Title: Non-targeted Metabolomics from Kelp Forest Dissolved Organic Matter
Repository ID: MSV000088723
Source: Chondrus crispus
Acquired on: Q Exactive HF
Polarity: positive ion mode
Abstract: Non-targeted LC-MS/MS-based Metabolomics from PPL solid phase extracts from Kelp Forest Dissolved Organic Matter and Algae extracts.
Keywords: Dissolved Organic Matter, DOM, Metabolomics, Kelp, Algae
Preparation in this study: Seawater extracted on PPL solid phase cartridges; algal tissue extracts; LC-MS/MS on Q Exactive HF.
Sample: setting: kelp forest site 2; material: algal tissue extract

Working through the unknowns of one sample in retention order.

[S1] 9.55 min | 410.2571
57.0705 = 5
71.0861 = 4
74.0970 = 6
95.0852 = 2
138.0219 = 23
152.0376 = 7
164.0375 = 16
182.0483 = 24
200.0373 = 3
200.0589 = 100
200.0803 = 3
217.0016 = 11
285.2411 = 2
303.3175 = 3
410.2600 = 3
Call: Fragments with one fitting formula: 74.0970 C4H12N+, 57.0705 C4H9+. Formula candidates: C19H40NO6S+ 0.46.

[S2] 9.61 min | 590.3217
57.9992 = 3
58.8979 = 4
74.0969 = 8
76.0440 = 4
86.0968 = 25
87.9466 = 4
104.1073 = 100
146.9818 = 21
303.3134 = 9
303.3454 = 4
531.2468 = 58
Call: Tentatively the lipid LPC 22:6 (C30H50NO7P, [M+Na]+).
Assigned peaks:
  m/z 146.9818 C2H5NaO4P+
  m/z 104.1073 C5H14NO+
  m/z 86.0968 C5H12N+
  m/z 74.0969 C4H12N+

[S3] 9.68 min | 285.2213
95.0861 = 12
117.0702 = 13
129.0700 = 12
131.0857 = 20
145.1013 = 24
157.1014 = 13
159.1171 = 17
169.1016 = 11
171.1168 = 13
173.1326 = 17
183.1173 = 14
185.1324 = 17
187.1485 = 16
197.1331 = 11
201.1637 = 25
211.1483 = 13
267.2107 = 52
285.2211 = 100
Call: Tentatively the lipid FA 20:5 (C20H30O2, [M+H-H2O]+).
Assigned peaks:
  m/z 285.2211 precursor
  m/z 267.2107 C20H27+ (loss of H2O)
  m/z 211.1483 C16H19+ (loss of C4H10O)
  m/z 201.1637 C15H21+ (loss of C5H8O)
  m/z 197.1331 C15H17+ (loss of C5H12O)
  m/z 187.1485 C14H19+ (loss of C6H10O)
  m/z 185.1324 C14H17+
  m/z 183.1173 C14H15+
  m/z 173.1326 C13H17+
  m/z 171.1168 C13H15+
  m/z 169.1016 C13H13+
  m/z 159.1171 C12H15+
  m/z 157.1014 C12H13+
  m/z 145.1013 C11H13+
  m/z 131.0857 C10H11+
  m/z 129.0700 C10H9+
  m/z 117.0702 C9H9+
  m/z 95.0861 C7H11+

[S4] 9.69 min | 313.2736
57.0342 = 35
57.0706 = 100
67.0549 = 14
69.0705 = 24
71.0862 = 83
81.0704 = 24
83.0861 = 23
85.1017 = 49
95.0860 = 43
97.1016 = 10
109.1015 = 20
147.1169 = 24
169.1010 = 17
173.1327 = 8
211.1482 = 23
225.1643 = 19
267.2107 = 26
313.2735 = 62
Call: Likely the lipid MG 16:0 (C19H38O4, [M+H-H2O]+).
Assigned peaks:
  m/z 313.2735 precursor
  m/z 147.1169 C11H15+
  m/z 109.1015 C8H13+
  m/z 97.1016 C7H13+
  m/z 95.0860 C7H11+
  m/z 85.1017 C6H13+
  m/z 83.0861 C6H11+
  m/z 81.0704 C6H9+
  m/z 71.0862 C5H11+
  m/z 69.0705 C5H9+
  m/z 67.0549 C5H7+
  m/z 57.0706 C4H9+
  m/z 57.0342 C3H5O+

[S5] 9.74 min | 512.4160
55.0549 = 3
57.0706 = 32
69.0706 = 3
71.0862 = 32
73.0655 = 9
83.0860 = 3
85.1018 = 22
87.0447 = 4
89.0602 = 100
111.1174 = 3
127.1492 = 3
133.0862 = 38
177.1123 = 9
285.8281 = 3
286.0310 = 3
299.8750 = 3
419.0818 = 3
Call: [M+NH4]+ of C26H54O8; a weak lead is Dodecylheptaglycol, CCCCCCCCCCCCOCCOCCOCCOCCOCCOCCOCCO or something close to it. Likely class: Organooxygen compounds.
Assigned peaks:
  m/z 177.1123 C8H17O4+
  m/z 133.0862 C6H13O3+
  m/z 89.0602 C4H9O2+
  m/z 87.0447 C4H7O2+
  m/z 85.1018 C6H13+
  m/z 73.0655 C4H9O+
  m/z 71.0862 C5H11+
  m/z 57.0706 C4H9+
Possible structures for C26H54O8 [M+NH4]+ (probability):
  Dodecylheptaglycol, CCCCCCCCCCCCOCCOCCOCCOCCOCCOCCOCCO: 0.53
  none of these: 0.47

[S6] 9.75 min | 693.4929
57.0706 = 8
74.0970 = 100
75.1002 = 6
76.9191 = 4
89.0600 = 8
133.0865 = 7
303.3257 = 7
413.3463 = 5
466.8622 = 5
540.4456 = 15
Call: Fragments with one fitting formula: 133.0865 C6H13O3+, 89.0600 C4H9O2+, 74.0970 C4H12N+.

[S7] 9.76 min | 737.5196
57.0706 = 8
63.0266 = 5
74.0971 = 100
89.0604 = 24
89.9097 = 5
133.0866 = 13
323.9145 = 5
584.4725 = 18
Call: Fragments with one fitting formula: 133.0866 C6H13O3+, 89.0604 C4H9O2+, 74.0971 C4H12N+. Often a marker: 89.0604 (polyethylene glycol unit); isomers are possible.

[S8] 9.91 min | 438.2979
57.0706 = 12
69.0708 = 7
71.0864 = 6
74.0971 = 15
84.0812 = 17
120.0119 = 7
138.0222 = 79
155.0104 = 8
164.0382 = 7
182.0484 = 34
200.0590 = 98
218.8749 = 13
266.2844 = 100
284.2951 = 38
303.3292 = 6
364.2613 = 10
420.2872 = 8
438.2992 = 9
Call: Tentatively the lipid LPE O-16:1 (C21H44NO6P, [M+H]+).

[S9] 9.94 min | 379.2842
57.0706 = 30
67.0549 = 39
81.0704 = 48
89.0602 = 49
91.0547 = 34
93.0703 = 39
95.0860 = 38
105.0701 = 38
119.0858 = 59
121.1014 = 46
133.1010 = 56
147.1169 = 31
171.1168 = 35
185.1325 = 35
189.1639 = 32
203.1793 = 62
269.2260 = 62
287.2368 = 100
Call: C23H39O4+; most likely C23H38O4 as [M+H]+. No structure assigned. Likely class: Glycerolipids.
Assigned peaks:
  m/z 287.2368 C20H31O+ (loss of C3H8O3)
  m/z 203.1793 C15H23+
  m/z 189.1639 C14H21+
  m/z 185.1325 C14H17+
  m/z 171.1168 C13H15+
  m/z 147.1169 C11H15+
  m/z 133.1010 C10H13+
  m/z 121.1014 C9H13+
  m/z 119.0858 C9H11+
  m/z 105.0701 C8H9+
  m/z 95.0860 C7H11+
  m/z 93.0703 C7H9+
  m/z 91.0547 C7H7+
  m/z 81.0704 C6H9+
  m/z 67.0549 C5H7+
  m/z 57.0706 C4H9+

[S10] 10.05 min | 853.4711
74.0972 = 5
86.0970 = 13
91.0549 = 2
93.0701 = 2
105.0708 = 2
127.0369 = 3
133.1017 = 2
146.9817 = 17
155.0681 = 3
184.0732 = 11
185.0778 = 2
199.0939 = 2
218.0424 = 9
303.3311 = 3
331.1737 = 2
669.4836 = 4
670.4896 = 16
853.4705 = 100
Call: Fragments with one fitting formula: 133.1017 C10H13+, 93.0701 C7H9+, 91.0549 C7H7+, 86.0970 C5H12N+.

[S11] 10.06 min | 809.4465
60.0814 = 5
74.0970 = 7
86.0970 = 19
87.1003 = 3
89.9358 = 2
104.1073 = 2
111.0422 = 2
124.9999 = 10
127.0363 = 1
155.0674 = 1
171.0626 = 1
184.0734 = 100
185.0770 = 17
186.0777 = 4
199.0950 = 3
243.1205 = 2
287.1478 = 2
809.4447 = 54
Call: Fragments with one fitting formula: 86.0970 C5H12N+, 74.0970 C4H12N+.

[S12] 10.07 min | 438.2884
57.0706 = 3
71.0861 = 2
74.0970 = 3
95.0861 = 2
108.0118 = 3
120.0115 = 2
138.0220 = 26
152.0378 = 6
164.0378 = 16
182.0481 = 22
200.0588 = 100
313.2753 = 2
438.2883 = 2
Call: Tentative composition C21H44NO6S+.
Assigned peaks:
  m/z 438.2883 precursor
  m/z 200.0588 C5H14NO5S+
  m/z 182.0481 C5H12NO4S+
  m/z 164.0378 C5H10NO3S+
  m/z 152.0378 C4H10NO3S+
  m/z 138.0220 C3H8NO3S+

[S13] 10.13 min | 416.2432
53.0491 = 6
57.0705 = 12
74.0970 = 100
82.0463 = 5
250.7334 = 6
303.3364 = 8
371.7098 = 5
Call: Formula candidates: C24H34NO5+ 0.61. Assuming C24H34NO5+: assigned ions: 74.0970 C4H12N+, 57.0705 C4H9+.

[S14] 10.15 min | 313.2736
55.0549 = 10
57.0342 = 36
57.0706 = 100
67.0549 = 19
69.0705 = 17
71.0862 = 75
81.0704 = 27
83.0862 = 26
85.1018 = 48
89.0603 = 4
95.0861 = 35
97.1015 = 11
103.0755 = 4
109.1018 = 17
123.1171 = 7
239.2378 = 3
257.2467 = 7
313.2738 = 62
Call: Likely the lipid MG 16:0 (C19H38O4, [M+H-H2O]+).
Assigned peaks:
  m/z 313.2738 precursor
  m/z 123.1171 C9H15+
  m/z 109.1018 C8H13+
  m/z 103.0755 C5H11O2+
  m/z 97.1015 C7H13+
  m/z 95.0861 C7H11+
  m/z 85.1018 C6H13+
  m/z 83.0862 C6H11+
  m/z 81.0704 C6H9+
  m/z 71.0862 C5H11+
  m/z 69.0705 C5H9+
  m/z 67.0549 C5H7+
  m/z 57.0706 C4H9+
  m/z 57.0342 C3H5O+
  m/z 55.0549 C4H7+

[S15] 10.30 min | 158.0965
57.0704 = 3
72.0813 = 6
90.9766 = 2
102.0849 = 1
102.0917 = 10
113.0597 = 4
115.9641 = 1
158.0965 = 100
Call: Fragments with one fitting formula: 57.0704 C4H9+.

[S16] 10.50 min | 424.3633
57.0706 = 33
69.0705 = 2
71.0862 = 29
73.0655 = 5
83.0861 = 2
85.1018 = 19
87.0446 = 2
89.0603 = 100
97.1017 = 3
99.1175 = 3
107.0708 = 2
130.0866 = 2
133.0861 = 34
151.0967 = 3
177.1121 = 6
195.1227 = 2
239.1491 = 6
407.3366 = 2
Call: [M+NH4]+ of C22H46O6; a weak lead is Laureth-5, CCCCCCCCCCCCOCCOCCOCCOCCOCCO or something close to it. Likely class: Organooxygen compounds.
Assigned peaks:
  m/z 239.1491 C10H23O6+
  m/z 85.1018 C6H13+
  m/z 73.0655 C4H9O+
  m/z 71.0862 C5H11+
  m/z 57.0706 C4H9+
Possible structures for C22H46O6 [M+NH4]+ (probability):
  Laureth-5, CCCCCCCCCCCCOCCOCCOCCOCCOCCO: 0.69
  CCCCCC(C)CCCCCOCCOCCOCCOCCOCCO: 0.07
  CCCCCCCCC(C)CCOCCOCCOCCOCCOCCO: 0.06
  CCCCCCC(C)CCCCOCCOCCOCCOCCOCCO: 0.03
  none of these: 0.15

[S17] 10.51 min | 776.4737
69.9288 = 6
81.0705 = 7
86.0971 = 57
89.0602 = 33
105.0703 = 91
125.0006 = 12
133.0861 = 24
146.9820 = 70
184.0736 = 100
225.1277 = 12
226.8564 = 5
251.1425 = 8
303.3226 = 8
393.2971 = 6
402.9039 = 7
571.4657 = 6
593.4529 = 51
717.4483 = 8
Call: Fragments with one fitting formula: 133.0861 C6H13O3+, 105.0703 C8H9+, 89.0602 C4H9O2+, 86.0971 C5H12N+, 81.0705 C6H9+. Often a marker: 133.0861 (polyethylene glycol unit), 89.0602 (polyethylene glycol unit); isomers are possible.

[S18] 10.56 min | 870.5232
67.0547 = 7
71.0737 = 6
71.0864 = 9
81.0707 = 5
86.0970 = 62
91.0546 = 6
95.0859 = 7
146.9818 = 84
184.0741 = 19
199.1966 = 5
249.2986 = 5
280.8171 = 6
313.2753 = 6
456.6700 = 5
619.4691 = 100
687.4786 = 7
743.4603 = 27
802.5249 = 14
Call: Fragments with one fitting formula: 95.0859 C7H11+, 91.0546 C7H7+, 86.0970 C5H12N+, 67.0547 C5H7+.

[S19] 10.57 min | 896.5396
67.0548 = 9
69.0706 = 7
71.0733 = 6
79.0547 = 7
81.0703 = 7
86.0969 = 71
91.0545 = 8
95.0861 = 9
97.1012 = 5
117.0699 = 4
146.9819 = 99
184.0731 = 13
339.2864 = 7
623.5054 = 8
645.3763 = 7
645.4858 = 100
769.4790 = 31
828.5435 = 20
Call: Fragments with one fitting formula: 95.0861 C7H11+, 91.0545 C7H7+, 86.0969 C5H12N+, 81.0703 C6H9+, 79.0547 C6H7+, 67.0548 C5H7+.

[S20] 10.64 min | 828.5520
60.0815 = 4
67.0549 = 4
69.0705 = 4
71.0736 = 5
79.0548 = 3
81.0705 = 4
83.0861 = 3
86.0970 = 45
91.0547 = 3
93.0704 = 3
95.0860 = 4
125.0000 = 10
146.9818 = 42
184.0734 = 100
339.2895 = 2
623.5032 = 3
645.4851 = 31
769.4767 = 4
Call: Tentative composition C46H80NNaO8P+. Likely class: Glycerophospholipids.
Assigned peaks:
  m/z 645.4851 C34H71NaO7P+
  m/z 146.9818 C2H5NaO4P+
  m/z 95.0860 C7H11+
  m/z 86.0970 C5H12N+
  m/z 67.0549 C5H7+
  m/z 60.0815 C3H10N+

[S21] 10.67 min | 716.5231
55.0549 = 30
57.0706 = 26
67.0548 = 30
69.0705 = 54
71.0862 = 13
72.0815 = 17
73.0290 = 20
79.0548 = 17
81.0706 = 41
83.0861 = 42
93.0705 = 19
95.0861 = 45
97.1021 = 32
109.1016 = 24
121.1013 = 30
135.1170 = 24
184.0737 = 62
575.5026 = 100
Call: Ion formula C39H75NO8P+; adduct and structure open. Likely class: Glycerophospholipids.
Assigned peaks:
  m/z 184.0737 C5H15NO4P+
  m/z 135.1170 C10H15+
  m/z 121.1013 C9H13+
  m/z 109.1016 C8H13+
  m/z 97.1021 C7H13+
  m/z 95.0861 C7H11+
  m/z 93.0705 C7H9+
  m/z 83.0861 C6H11+
  m/z 81.0706 C6H9+
  m/z 79.0548 C6H7+
  m/z 73.0290 C3H5O2+
  m/z 72.0815 C4H10N+
  m/z 71.0862 C5H11+
  m/z 69.0705 C5H9+
  m/z 67.0548 C5H7+
  m/z 57.0706 C4H9+
  m/z 55.0549 C4H7+

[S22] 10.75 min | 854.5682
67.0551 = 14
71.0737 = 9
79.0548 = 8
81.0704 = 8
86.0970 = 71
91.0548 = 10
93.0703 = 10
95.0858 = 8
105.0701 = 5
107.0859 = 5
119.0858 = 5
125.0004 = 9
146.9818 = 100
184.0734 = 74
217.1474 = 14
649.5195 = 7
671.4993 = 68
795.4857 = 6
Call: Likely the lipid PC 40:7 (C48H82NO8P, [M+Na]+). Another ion of the same compound would help confirm this.
Assigned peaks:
  m/z 671.4993 C36H73NaO7P+
  m/z 217.1474 C14H19NO+•
  m/z 146.9818 C2H5NaO4P+
  m/z 119.0858 C9H11+
  m/z 107.0859 C8H11+
  m/z 105.0701 C8H9+
  m/z 95.0858 C7H11+
  m/z 93.0703 C7H9+
  m/z 91.0548 C7H7+
  m/z 86.0970 C5H12N+
  m/z 81.0704 C6H9+
  m/z 79.0548 C6H7+
  m/z 67.0551 C5H7+

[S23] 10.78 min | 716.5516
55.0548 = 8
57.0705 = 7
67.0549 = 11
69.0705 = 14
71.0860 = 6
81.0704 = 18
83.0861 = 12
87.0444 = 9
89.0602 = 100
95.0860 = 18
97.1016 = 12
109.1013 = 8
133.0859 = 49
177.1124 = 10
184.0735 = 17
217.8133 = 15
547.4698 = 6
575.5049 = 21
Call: [M+NH4]+ of C36H74O12; a weak lead is CCCCCCCCCCCCCCOCCOCCOCCOCCOCCOCCOCCOCCOCCOCCOCCO or something close to it.
Assigned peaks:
  m/z 184.0735 C9H12O4+•
  m/z 177.1124 C8H17O4+
  m/z 133.0859 C6H13O3+
  m/z 109.1013 C8H13+
  m/z 97.1016 C7H13+
  m/z 95.0860 C7H11+
  m/z 89.0602 C4H9O2+
  m/z 87.0444 C4H7O2+
  m/z 83.0861 C6H11+
  m/z 81.0704 C6H9+
  m/z 71.0860 C5H11+
  m/z 69.0705 C5H9+
  m/z 67.0549 C5H7+
  m/z 57.0705 C4H9+
  m/z 55.0548 C4H7+
Possible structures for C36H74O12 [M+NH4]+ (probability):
  CCCCCCCCCCCCCCOCCOCCOCCOCCOCCOCCOCCOCCOCCOCCOCCO: 0.40
  CCCCCCCCCCCCOCC(CC)OCCOCCOCCOCCOCCOCCOCCOCCOCCOCCO: 0.07
  CCCCCCCCCCCCOCCCCOCCOCCOCCOCCOCCOCCOCCOCCOCCOCCO: 0.04
  CCCCCCCCOCCOCCOCCOCCOCCOCCOCCOCCOCCOCCOCCOCCCCCC: 0.04
  none of these: 0.45

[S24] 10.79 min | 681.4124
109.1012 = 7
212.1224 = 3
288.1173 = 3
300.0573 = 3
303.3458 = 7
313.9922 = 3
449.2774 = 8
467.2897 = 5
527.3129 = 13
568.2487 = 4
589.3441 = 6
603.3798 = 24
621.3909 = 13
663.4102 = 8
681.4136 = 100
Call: Ion formula C42H58NaO6+; adduct and structure open. Another ion of the same compound would help confirm this.

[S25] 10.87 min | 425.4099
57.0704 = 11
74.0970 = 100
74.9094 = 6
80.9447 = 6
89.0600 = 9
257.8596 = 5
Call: Formula candidates: C26H53N2O2+ 0.71. The first would be C26H52N2O2 as [M+H]+. Assuming C26H53N2O2+: assigned ions: 74.0970 C4H12N+, 57.0704 C4H9+.
